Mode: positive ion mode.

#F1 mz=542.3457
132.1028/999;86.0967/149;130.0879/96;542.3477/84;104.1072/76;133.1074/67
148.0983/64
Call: Fragments with one fitting formula: 104.1072 C5H14NO+, 86.0967 C5H12N+. Observed at 552 s. CE 20.

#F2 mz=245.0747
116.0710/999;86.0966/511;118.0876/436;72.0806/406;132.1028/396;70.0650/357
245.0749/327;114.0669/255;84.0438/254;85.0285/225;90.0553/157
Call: [M+Na]+ of C7H14N2O6; best candidate, uncertain: NC(=O)NC1OC(CO)C(O)C(O)C1O. Likely class: Organooxygen compounds. This ion alone may not settle the call. Observed at 565 s. CE 20.
Assigned peaks: 70.0650 C4H8N+; 72.0806 C4H10N+; 85.0285 C4H5O2+; 86.0966 C5H12N+; 90.0553 C3H8NO2+; 116.0710 C5H10NO2+; 118.0876 C5H12NO2+; 132.1028 C6H14NO2+; 245.0749 precursor

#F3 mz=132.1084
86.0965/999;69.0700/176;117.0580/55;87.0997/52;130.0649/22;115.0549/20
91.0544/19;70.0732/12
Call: No confident match or formula. Observed at 570 s. CE 20.

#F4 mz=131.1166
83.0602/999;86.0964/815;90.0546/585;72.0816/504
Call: Likely formula C6H14N2O ([M+H]+, ion C6H15N2O+). A better scan would help confirm this. Observed at 600 s. CE 20.
Assigned peaks: 72.0816 C4H10N+ (loss of C2H5NO); 83.0602 C4H7N2+ (loss of C2H8O); 86.0964 C5H12N+ (loss of CH3NO)

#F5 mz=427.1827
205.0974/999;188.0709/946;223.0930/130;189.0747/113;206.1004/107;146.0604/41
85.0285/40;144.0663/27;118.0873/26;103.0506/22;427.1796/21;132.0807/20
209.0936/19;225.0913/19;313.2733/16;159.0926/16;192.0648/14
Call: Candidate ion formulas, none certain: C18H27N4O8+ 0.13; C22H27N4O3S+ 0.11. Observed at 567 s. CE 20.

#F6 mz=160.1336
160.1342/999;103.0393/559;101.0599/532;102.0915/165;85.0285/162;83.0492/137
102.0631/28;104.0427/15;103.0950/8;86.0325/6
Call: The ion is C8H18NO2+. Observed at 574 s. CE 20.
Assigned peaks: 83.0492 C5H7O+ (loss of C3H11NO); 85.0285 C4H5O2+ (loss of C4H13N); 101.0599 C5H9O2+ (loss of C3H9N); 102.0915 C5H12NO+ (loss of C3H6O); 160.1342 precursor
Chance of each structure for C8H18NO2 [M]+: 0.46 (2-hydroxy-4-oxopentyl)-trimethylazanium, CC(=O)CC(O)C[N+](C)(C)C; 0.54 not listed

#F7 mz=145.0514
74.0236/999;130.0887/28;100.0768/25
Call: Best ion formula, uncertain: C6H9O4+. A better scan would help confirm this. Much of the strong signal is not assigned to this ion. Observed at 550 s. CE 20.

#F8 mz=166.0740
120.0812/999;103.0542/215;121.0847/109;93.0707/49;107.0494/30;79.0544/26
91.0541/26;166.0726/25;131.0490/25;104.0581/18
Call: Best ion formula, uncertain: C6H8N5O+. A better scan would help confirm this. Much of the strong signal is not assigned to this ion. Observed at 559 s. CE 20.

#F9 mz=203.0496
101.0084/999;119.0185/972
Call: Best ion formula, uncertain: C7H11N2O3S+. A better scan would help confirm this. Much of the strong signal is not assigned to this ion. Observed at 604 s. CE 20.

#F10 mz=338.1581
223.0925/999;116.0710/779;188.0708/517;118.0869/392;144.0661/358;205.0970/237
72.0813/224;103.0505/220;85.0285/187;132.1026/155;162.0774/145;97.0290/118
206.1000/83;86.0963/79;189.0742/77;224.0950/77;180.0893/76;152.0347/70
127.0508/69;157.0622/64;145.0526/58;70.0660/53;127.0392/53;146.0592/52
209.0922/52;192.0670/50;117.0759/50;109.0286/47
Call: Fragments with one fitting formula: 118.0869 C5H12NO2+, 116.0710 C5H10NO2+, 86.0963 C5H12N+, 72.0813 C4H10N+, 70.0660 C4H8N+. Observed at 565 s. CE 20.

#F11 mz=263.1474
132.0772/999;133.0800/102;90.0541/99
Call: The ion is C8H19N6O4+. Likely class: Carboxylic acids and derivatives. Observed at 580 s. CE 20.
Assigned peaks: 90.0541 C3H8NO2+; 132.0772 C4H10N3O2+

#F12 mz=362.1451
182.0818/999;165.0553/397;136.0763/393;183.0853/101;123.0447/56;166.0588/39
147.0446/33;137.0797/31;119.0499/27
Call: Precursor loses C6H12O6 to 182.0818. Candidate ion formulas, none certain: C15H24NO9+ 0.77. Under C15H24NO9+: assigned ions: 182.0818 C9H12NO3+, 165.0553 C9H9O3+, 123.0447 C7H7O2+. Observed at 571 s. CE 20.

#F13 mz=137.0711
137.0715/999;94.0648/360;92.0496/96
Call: The ion is C7H9N2O+. Observed at 622 s. CE 20.
Assigned peaks: 92.0496 C6H6N+ (loss of CH3NO); 94.0648 C6H8N+ (loss of HNCO); 137.0715 precursor

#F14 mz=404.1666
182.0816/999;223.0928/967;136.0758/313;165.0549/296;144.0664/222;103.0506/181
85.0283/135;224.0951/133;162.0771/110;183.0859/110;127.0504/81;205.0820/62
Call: Candidate ion formulas, none certain: C16H26N3O9+ 0.37. Observed at 568 s. CE 20.

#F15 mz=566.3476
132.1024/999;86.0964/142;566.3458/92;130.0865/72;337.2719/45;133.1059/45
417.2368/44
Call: Fragments with one fitting formula: 86.0964 C5H12N+. Candidate ion formulas, none certain: C31H52NO6S+ 0.09. Observed at 555 s. CE 20.

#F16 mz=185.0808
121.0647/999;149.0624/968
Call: Likely formula C9H12O4 ([M+H]+, ion C9H13O4+). A better scan would help confirm this. Observed at 617 s. CE 20.
Assigned peaks: 121.0647 C8H9O+ (loss of CH2O2 + H2O)

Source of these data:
Species: Homo sapiens
Acquired on: Bruker Impact II QqTOF
Material: serum
Method: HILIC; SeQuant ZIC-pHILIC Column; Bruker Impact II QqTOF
Clinical group: compensated NAFLD-related cirrhosis
This injection: chromatography: HILIC; SeQuant ZIC-pHILIC Column
Title: Cirrhosis-related metabolomics study
